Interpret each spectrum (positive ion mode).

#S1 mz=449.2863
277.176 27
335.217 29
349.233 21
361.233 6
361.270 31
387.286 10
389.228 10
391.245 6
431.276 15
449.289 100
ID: Tentative formulas, best first: C24H42NaO6+ (100% of fragment height). Top candidate: [M+Na]+ of C24H42O6. Assuming C24H42NaO6+: fragment formulas: 431.276 C24H40NaO5+, 389.228 C21H34NaO5+, 387.286 C23H40NaO3+, 361.270 C21H38NaO3+, 361.233 C20H34NaO4+, 349.233 C19H34NaO4+, 335.217 C18H32NaO4+, 277.176 C15H26NaO3+. Mass differences fit H2O to 431.276. Retention 8.9 min.

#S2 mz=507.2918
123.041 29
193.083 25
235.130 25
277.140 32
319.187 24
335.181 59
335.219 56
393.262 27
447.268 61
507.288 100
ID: Tentative composition C26H44NaO8+. A better scan would help confirm this. Estimated probability 0.69. Retention 9.0 min.
Assigned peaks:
193.083 C9H14NaO3+
235.130 C12H20NaO3+
277.140 C14H22NaO4+
319.187 C17H28NaO4+
335.181 C17H28NaO5+
335.219 C18H32NaO4+
393.262 C23H37O5+
507.288 precursor

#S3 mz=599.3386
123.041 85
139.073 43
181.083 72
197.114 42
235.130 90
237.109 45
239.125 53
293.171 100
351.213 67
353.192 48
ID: Tentative composition C29H52NaO11+. Another ion of the same compound would help confirm this. Estimated probability 0.56. Retention 9.0 min.
Assigned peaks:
139.073 C6H12NaO2+
181.083 C8H14NaO3+
197.114 C9H18NaO3+
235.130 C12H20NaO3+
237.109 C11H18NaO4+
239.125 C11H20NaO4+
293.171 C15H26NaO4+
351.213 C18H32NaO5+
353.192 C17H30NaO6+

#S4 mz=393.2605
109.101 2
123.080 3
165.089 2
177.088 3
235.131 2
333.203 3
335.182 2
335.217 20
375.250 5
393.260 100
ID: Tentative composition C21H38NaO5+. Estimated probability 0.65. Retention 9.0 min.
Possible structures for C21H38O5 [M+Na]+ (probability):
CCC1OC(=O)C(C)C(O)C(C)CC(C)CC(C)C(=O)C(C)C(O)C1C 0.10
not listed 0.90
Assigned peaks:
109.101 C8H13+
123.080 C8H11O+
165.089 C8H14NaO2+
177.088 C9H14NaO2+
235.131 C12H20NaO3+
333.203 C18H30NaO4+ (loss of C3H8O)
335.182 C17H28NaO5+ (loss of C4H10)
335.217 C18H32NaO4+ (loss of C3H6O)
375.250 C21H36NaO4+ (loss of H2O)
393.260 precursor

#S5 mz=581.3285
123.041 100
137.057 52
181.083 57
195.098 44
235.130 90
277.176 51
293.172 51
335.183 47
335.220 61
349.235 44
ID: Not annotated. Retention 9.0 min.

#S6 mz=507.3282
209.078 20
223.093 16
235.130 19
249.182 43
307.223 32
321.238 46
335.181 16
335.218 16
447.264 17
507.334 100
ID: Tentative formulas, best first: C27H48NaO7+ (87% of fragment height). Retention 9.1 min.

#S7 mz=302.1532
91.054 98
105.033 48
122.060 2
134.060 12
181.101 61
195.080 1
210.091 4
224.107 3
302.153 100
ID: [M+H]+ of C21H19NO, probably N,N-dibenzylbenzamide, O=C(c1ccccc1)N(Cc1ccccc1)Cc1ccccc1. Class: Benzene and substituted derivatives. Estimated probability 0.73. Retention 9.2 min.
Possible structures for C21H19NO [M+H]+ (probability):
N,N-dibenzylbenzamide, O=C(c1ccccc1)N(Cc1ccccc1)Cc1ccccc1 0.73
not listed 0.27
Assigned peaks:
91.054 C7H7+ benzyl/tropylium
105.033 C7H5O+ benzoyl
134.060 C8H8NO+
181.101 C14H13+
302.153 precursor

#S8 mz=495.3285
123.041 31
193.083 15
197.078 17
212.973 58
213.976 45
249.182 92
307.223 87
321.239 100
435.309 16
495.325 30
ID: Tentative composition C26H48NaO7+. Another ion of the same compound would help confirm this. Estimated probability 0.76. Retention 9.2 min.
Assigned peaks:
193.083 C9H14NaO3+
197.078 C8H14NaO4+
249.182 C14H26NaO2+
307.223 C17H32NaO3+
321.239 C18H34NaO3+
435.309 C26H43O5+ (loss of H5NaO2)
495.325 precursor

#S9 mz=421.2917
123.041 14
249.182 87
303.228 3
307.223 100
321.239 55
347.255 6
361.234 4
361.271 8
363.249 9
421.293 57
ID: Likely formula C23H42O5 ([M+Na]+, ion C23H42NaO5+). Estimated probability 0.72. Retention 9.2 min.
Assigned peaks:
249.182 C14H26NaO2+
307.223 C17H32NaO3+
321.239 C18H34NaO3+
347.255 C20H36NaO3+ (loss of C3H6O2)
361.234 C20H34NaO4+ (loss of C3H8O)
363.249 C20H36NaO4+ (loss of C3H6O)
421.293 precursor

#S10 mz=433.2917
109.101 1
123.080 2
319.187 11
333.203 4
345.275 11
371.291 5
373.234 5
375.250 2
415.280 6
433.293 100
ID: Likely formula C24H42O5 ([M+Na]+, ion C24H42NaO5+). Estimated probability 0.89. Retention 9.4 min.
Assigned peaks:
109.101 C8H13+
123.080 C8H11O+
319.187 C17H28NaO4+
333.203 C18H30NaO4+
345.275 C21H38NaO2+ (loss of C3H4O3)
371.291 C23H40NaO2+ (loss of CH2O3)
373.234 C21H34NaO4+ (loss of C3H8O)
375.250 C21H36NaO4+ (loss of C3H6O)
415.280 C24H40NaO4+ (loss of H2O)
433.293 precursor

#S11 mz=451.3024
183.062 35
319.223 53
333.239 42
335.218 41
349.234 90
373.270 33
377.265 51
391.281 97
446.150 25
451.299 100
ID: Tentative composition C24H44NaO6+. Another ion of the same compound would help confirm this. Estimated probability 0.56. Retention 9.5 min.
Assigned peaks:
183.062 C7H12NaO4+
319.223 C18H32NaO3+
333.239 C19H34NaO3+
335.218 C18H32NaO4+
349.234 C19H34NaO4+
373.270 C22H38NaO3+ (loss of C2H6O3)
377.265 C21H38NaO4+ (loss of C3H6O2)
391.281 C22H40NaO4+ (loss of C2H4O2)
451.299 precursor

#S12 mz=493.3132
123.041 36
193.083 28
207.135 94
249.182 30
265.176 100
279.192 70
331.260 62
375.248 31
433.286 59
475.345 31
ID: Tentative composition C26H46NaO7+. A better scan would help confirm this. Estimated probability 0.66. Retention 9.6 min.
Assigned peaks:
193.083 C9H14NaO3+
207.135 C11H20NaO2+
249.182 C14H26NaO2+
265.176 C14H26NaO3+
279.192 C15H28NaO3+
331.260 C20H36NaO2+
375.248 C21H36NaO4+

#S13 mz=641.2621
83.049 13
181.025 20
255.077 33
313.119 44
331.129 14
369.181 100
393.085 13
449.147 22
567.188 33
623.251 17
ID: Tentative formulas, best first: C36H43NaO7P+ (100% of fragment height). Mass differences fit H2O to 623.251. Low-mass fragments fit 83.049 C5H7O+. Retention 9.6 min.

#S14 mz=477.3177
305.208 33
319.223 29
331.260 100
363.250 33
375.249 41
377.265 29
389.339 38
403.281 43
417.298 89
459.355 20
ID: Tentative composition C26H46NaO6+. Estimated probability 0.65. Retention 9.6 min.
Assigned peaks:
305.208 C17H30NaO3+
319.223 C18H32NaO3+
331.260 C20H36NaO2+
363.250 C20H36NaO4+
375.249 C21H36NaO4+
377.265 C21H38NaO4+
403.281 C23H40NaO4+ (loss of C3H6O2)
417.298 C26H41O4+ (loss of H5NaO2)

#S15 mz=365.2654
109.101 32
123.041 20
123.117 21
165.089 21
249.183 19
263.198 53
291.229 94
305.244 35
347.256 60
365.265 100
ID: Tentative formulas, best first: C20H38NaO4+ (86% of fragment height). Mass differences fit C2H4O2 to 305.244. Low-mass fragments fit 123.117 C9H15+, 109.101 C8H13+. Retention 9.7 min.

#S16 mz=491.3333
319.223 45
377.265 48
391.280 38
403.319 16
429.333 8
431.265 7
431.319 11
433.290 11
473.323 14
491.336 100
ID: Tentative formulas, best first: C27H48NaO6+ (85% of fragment height). Mass differences fit H2O to 473.323. Retention 9.7 min.

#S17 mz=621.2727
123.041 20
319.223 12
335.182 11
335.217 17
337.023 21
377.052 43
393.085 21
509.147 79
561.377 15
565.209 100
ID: Tentative formulas, best first: C26H46NaO15+ (95% of fragment height). Mass differences fit C4H8 to 565.209. Retention 9.8 min.

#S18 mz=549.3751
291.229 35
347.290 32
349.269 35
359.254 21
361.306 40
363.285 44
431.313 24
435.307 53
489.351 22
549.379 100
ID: Tentative formulas, best first: C30H54NaO7+ (96% of fragment height). Retention 9.8 min.

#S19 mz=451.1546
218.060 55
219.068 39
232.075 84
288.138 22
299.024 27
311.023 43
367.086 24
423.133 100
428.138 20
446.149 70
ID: Unknown. Retention 9.8 min.

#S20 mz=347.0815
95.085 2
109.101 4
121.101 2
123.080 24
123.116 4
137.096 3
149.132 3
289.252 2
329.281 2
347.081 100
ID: Low-mass fragments fit 137.096 C9H13O+, 123.116 C9H15+, 123.080 C8H11O+, 121.101 C9H13+, 109.101 C8H13+, 95.085 C7H11+. Retention 9.9 min.

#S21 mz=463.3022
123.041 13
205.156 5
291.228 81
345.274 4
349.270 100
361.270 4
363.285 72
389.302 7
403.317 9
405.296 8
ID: Tentative formulas, best first: C25H44NaO6+ (94% of fragment height). Retention 10.0 min.

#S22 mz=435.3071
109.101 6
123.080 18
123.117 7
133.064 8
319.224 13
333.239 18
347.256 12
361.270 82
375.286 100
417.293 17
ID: Likely formula C24H44O5 ([M+Na]+, ion C24H44NaO5+). Estimated probability 0.75. Retention 10.0 min.
Assigned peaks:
109.101 C8H13+
123.080 C8H11O+
123.117 C9H15+
133.064 C9H9O+
319.224 C18H32NaO3+
333.239 C19H34NaO3+
361.270 C21H38NaO3+ (loss of C3H6O2)
375.286 C22H40NaO3+ (loss of C2H4O2)

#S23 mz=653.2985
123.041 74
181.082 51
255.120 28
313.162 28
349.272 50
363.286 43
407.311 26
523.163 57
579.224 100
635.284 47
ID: Tentative formulas, best first: C27H50NaO16+ (96% of fragment height). Retention 10.0 min.

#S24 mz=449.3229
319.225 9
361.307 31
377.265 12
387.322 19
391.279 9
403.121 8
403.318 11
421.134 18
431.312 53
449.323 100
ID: Tentative formulas, best first: C25H46NaO5+ (84% of fragment height). Mass differences fit H2O to 431.312, CH2O2 to 403.318. Retention 10.0 min.

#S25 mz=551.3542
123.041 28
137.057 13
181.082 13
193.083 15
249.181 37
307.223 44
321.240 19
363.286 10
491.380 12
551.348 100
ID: Tentative formulas, best first: C29H52NaO8+ (91% of fragment height). Retention 10.0 min.

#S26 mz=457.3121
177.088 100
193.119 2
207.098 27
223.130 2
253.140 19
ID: No annotation. Retention 10.2 min.

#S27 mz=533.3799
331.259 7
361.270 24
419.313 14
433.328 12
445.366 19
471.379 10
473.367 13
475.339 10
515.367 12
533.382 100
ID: Likely formula C30H54O6 ([M+Na]+, ion C30H54NaO6+). Estimated probability 0.81. Retention 10.3 min.
Assigned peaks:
331.259 C20H36NaO2+
361.270 C21H38NaO3+
445.366 C29H49O3+ (loss of CH5NaO3)
471.379 C29H52NaO3+ (loss of CH2O3)
515.367 C30H52NaO5+ (loss of H2O)
533.382 precursor

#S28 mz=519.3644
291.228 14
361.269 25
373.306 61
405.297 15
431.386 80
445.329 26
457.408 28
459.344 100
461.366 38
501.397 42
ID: Tentative composition C29H52NaO6+. Estimated probability 0.65. Retention 10.3 min.
Assigned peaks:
291.228 C17H32NaO2+
361.269 C21H38NaO3+
373.306 C23H42NaO2+

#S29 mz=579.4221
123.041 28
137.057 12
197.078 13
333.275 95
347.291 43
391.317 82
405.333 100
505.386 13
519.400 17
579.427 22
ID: Tentative composition C32H60NaO7+. Another ion of the same compound would help confirm this. Estimated probability 0.60. Retention 10.4 min.
Assigned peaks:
137.057 C6H10NaO2+
197.078 C8H14NaO4+
333.275 C20H38NaO2+
347.291 C21H40NaO2+
391.317 C23H44NaO3+
405.333 C24H46NaO3+
519.400 C30H56NaO5+ (loss of C2H4O2)
579.427 precursor

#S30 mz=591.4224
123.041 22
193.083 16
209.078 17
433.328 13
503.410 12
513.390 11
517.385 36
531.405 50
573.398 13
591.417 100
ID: Unknown. Retention 10.5 min.

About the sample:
Instrument: LTQ Orbitrap Elite
Run type: standard
Material: sea spray aerosol on filter
Project: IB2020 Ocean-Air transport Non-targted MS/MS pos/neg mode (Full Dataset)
